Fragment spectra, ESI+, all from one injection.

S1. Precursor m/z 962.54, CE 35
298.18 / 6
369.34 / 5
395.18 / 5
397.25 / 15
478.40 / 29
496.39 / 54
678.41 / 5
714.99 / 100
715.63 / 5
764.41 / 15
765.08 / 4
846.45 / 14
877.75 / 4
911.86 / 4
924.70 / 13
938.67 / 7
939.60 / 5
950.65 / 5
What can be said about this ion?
Likely multiply charged ion. Another ion of the same compound would help confirm this. The spectrum may be mixed. Observed at 46.2 min.

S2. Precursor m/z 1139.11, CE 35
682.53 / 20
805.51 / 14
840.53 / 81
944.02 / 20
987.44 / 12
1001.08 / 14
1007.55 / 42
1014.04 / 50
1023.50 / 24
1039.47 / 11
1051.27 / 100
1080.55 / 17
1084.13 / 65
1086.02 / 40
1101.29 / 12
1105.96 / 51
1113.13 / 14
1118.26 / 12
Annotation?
Likely multiply charged ion. Another ion of the same compound would help confirm this. The spectrum may be mixed. Observed at 49.1 min.

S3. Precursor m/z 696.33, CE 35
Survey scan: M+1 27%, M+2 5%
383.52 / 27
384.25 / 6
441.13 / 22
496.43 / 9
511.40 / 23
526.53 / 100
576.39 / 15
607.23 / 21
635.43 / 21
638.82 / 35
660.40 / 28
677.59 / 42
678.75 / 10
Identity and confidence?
Likely multiply charged ion. Another ion of the same compound would help confirm this. Observed at 62.0 min.

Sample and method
Listed for the study as a whole: food metagenome, blank sample
Mass spectrometer: LTQ-FT (Thermo Fisher Scientific)
Sample: organism: food metagenome; food: Pork hum
Data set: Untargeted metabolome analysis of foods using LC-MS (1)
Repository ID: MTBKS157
